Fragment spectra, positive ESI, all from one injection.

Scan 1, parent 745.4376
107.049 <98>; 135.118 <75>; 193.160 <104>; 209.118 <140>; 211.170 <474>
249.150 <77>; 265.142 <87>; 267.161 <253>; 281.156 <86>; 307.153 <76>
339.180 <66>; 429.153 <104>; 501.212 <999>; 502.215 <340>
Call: Best ion formula, uncertain: C38H65O14+. Another ion of the same compound would help confirm this. Much of the strong signal is not assigned to this ion. RT = 4.2 min

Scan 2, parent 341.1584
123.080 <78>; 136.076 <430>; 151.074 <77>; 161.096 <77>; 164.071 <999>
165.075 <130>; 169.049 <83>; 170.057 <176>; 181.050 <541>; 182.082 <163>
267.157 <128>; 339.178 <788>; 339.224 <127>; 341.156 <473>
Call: Best ion formula, uncertain: C15H26NaO7+. This spectrum alone may not be enough to confirm it. Much of the strong signal is not assigned to this ion. RT = 4.3 min

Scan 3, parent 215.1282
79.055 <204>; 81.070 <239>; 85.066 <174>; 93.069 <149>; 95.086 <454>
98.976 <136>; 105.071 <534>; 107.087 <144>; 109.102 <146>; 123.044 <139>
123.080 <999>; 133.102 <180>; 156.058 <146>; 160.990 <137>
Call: C11H19O4+; most likely C11H18O4 as [M+H]+. No structure assigned. RT = 4.1 min.
Assigned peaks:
79.055: C6H7+
81.070: C6H9+
85.066: C5H9O+
93.069: C7H9+
95.086: C7H11+
105.071: C8H9+
107.087: C8H11+
109.102: C8H13+
123.080: C8H11O+ (loss of C3H8O3)
133.102: C10H13+ (loss of CH6O4)

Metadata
Species: Homo sapiens
Mass spectrometer: maXis
Study design: Untargeted metabolomics of human fecal and plasma samples, a subset of two larger datasets, matched between the two sample types.
Preparation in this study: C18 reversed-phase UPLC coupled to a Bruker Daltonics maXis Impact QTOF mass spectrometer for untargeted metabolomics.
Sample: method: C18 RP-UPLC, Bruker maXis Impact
Title: ONR Fecal match - ONR Plasma match
Keywords: human feces, human plasma
